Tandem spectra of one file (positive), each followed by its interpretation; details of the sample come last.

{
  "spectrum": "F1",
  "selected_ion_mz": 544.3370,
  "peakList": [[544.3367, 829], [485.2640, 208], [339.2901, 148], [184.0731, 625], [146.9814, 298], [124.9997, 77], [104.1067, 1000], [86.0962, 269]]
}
Ion C26H52NNaO7P+, likely [M+Na]+ of C26H52NO7P; structure open. Likely class: Glycerophospholipids. Estimated probability 0.80. Retention 723 s.

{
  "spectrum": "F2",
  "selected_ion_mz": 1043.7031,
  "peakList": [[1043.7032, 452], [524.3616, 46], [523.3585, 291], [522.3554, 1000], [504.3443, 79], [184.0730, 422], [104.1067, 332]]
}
The ion is C52H105N2O14P2+. Much of the strong signal is not assigned to this ion. Retention 725 s.

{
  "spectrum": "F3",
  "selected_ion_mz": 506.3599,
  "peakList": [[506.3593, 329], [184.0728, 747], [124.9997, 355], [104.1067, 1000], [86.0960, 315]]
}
Tentatively the lipid LPC O-18:2 (C26H52NO6P, [M+H]+). Estimated probability 0.50. Retention 743 s.

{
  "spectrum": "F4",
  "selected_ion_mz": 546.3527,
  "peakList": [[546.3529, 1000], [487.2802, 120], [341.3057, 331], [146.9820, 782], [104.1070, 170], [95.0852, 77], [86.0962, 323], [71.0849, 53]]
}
Ion C26H54NNaO7P+, likely [M+Na]+ of C26H54NO7P; structure open. Likely class: Glycerophospholipids. Estimated probability 0.98. Retention 769 s.

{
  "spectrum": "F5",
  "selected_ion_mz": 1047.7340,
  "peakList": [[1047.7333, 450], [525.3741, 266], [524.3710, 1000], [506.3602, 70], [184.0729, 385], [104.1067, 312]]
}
The ion is C52H109N2O14P2+. Much of the strong signal is not assigned to this ion. Retention 781 s.

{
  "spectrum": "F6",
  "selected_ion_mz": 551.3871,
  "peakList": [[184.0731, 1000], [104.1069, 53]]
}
Likely the lipid LPC 20:1 (C28H56NO7P, [M+H]+). What was isolated is the M+1 isotope of that ion. Estimated probability 0.82. Retention 784 s.

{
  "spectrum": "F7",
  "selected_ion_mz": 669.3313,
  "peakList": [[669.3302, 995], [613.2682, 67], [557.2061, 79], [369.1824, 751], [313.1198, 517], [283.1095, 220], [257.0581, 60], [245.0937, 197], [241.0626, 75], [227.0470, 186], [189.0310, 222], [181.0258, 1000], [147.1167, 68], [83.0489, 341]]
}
Ion C34H55O9P2+, likely [M+H]+ of C34H54O9P2; structure open. A better scan would help confirm this. Estimated probability 0.79. Retention 933 s.
Ranked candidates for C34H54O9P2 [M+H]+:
- 15% COP(=O)(OCC1(CO)COP(=O)(Oc2ccc(C(C)(C)C)cc2C(C)(C)C)OC1)Oc1ccc(C(C)(C)C)cc1C(C)(C)C (in silico)
- 85% none of these

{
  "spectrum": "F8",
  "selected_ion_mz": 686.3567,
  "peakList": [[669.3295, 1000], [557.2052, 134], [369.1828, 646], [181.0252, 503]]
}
Ion C34H58NO9P2+, likely [M+NH4]+ of C34H54O9P2; structure open. A better scan would help confirm this. Estimated probability 0.74. Retention 934 s.

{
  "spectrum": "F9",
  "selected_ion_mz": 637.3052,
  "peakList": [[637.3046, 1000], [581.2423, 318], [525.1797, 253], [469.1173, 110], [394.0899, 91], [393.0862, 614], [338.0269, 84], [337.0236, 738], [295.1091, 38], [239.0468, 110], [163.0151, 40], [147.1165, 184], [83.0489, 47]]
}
Tentative composition C33H51O8P2+. Estimated probability 0.58. Retention 943 s.
Ranked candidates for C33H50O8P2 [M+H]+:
- 47% CC(C)(C)c1ccc(OP2(=O)OCC3(CO2)COP(=O)(Oc2ccc(C(C)(C)C)cc2C(C)(C)C)OC3)c(C(C)(C)C)c1
- 53% none of these

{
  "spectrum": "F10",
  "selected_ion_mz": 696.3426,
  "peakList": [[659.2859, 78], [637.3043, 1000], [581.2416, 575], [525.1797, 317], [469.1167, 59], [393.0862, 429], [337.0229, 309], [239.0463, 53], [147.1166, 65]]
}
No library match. Candidate ion formulas, none certain: C44H46N3O5+, score 0.18. Low-mass fragments fit 147.1166 C11H15+. Retention 944 s.

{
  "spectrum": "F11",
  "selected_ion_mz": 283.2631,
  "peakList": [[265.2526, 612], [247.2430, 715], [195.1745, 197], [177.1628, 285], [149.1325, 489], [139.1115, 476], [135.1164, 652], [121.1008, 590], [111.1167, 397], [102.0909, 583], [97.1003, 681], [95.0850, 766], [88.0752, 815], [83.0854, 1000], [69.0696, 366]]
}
Ion C18H35O2+, likely [M+H]+ of C18H34O2; structure open. Estimated probability 0.84. Retention 966 s.

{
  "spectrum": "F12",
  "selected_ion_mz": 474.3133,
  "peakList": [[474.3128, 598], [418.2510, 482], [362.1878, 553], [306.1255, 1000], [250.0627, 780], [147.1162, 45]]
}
Tentative composition C28H45NO3P+. Likely class: Benzene and substituted derivatives. Estimated probability 0.72. Retention 980 s.
Ranked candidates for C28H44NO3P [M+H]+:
- 18% CC(C)(C)c1ccc(OP(N)(=O)Oc2ccc(C(C)(C)C)cc2C(C)(C)C)c(C(C)(C)C)c1 (in silico)
- 82% none of these

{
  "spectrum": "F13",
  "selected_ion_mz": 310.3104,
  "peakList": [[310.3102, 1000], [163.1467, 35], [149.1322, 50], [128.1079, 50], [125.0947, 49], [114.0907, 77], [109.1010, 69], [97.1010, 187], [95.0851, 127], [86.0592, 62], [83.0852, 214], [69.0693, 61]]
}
Ion C20H40NO+, likely [M+H]+ of C20H39NO; structure open. Estimated probability 0.85. Retention 981 s.

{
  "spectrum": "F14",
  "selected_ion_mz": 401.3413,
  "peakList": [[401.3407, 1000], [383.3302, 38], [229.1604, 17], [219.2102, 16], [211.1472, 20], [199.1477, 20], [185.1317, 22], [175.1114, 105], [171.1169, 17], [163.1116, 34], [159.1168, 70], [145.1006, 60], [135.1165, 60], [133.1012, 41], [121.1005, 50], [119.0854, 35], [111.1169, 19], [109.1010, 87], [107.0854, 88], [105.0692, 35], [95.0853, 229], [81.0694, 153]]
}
[M+H]+ of C27H44O2; best candidate, uncertain: 7-Oxocholesterol, CC(C)CCCC(C)C1CCC2C3C(=O)C=C4CC(O)CCC4(C)C3CCC12C. Likely class: Steroids and steroid derivatives. Estimated probability 0.61. Retention 1019 s.
Ranked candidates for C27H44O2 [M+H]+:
- 61% 7-Oxocholesterol, CC(C)CCCC(C)C1CCC2C3C(=O)C=C4CC(O)CCC4(C)C3CCC12C
- 39% none of these

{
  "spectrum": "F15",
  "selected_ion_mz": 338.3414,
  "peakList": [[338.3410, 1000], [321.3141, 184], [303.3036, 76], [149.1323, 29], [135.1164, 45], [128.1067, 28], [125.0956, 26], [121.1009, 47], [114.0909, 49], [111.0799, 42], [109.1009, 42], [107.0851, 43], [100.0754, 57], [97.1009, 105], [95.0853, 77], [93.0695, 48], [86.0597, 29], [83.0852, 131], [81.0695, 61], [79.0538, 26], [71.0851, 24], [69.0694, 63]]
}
Ion C22H44NO+, likely [M+H]+ of C22H43NO; structure open. Likely class: Fatty Acyls. Estimated probability 0.95. Retention 1065 s.

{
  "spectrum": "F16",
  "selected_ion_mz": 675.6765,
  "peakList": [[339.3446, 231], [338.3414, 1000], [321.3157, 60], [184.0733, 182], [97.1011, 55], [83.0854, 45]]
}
Tentative composition C44H87N2O2+. Estimated probability 0.85. Retention 1070 s.

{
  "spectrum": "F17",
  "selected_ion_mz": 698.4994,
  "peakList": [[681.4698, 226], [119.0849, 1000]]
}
Ion C42H68NO7+, likely [M+NH4]+ of C42H64O7; structure open. Estimated probability 0.71. Retention 1209 s.
Ranked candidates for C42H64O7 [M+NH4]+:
- 33% CCCCCCCCCCCCCCCCCC(=O)OCC(O)C1OC(c2ccc(C)c(C)c2)OC2COC(c3ccc(C)c(C)c3)OC21
- 67% none of these

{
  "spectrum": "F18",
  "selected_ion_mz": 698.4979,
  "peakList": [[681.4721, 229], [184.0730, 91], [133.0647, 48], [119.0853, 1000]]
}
Tentative composition C42H68NO7+. Estimated probability 0.73. Retention 1212 s.

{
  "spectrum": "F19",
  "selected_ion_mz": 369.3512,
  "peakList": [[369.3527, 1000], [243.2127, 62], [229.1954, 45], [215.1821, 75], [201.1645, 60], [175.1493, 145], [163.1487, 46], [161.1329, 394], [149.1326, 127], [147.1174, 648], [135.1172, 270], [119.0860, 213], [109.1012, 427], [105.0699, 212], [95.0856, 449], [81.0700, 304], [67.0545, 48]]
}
[M+H-2H2O]+ of C27H48O2; a weak lead is 5-beta-cholestan-3-beta,6-beta-diol, CC(C)CCCC(C)C1CCC2C3CC(O)C4CC(O)CCC4(C)C3CCC12C or something close to it. Likely class: Steroids and steroid derivatives. Estimated probability 0.66. Retention 1215 s.
Ranked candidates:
- 14% Cholestan-3-One, CC(C)CCCC(C)C1CCC2C3CCC4CC(=O)CCC4(C)C3CCC12C as [M+H-H2O]+
- 5% 5-beta-cholestan-3-beta,6-beta-diol, CC(C)CCCC(C)C1CCC2C3CC(O)C4CC(O)CCC4(C)C3CCC12C as [M+H-2H2O]+
- 5% CC(C)CCCC(C)C1CCC2C3CCC4CC(O)CC(O)C4(C)C3CCC12C as [M+H-2H2O]+
- 3% 5alpha-Hydroxycholesterol, CC(C)CCCC(C)C1CCC2C3CCC4(O)CC(O)CCC4(C)C3CCC12C as [M+H-2H2O]+
- 3% 5beta-cholestane-3alpha,7alpha-diol, CC(C)CCCC(C)C1CCC2C3C(O)CC4CC(O)CCC4(C)C3CCC12C as [M+H-2H2O]+
- 70% none of these

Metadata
MS platform: impact II
Sample: run type: blank
Project: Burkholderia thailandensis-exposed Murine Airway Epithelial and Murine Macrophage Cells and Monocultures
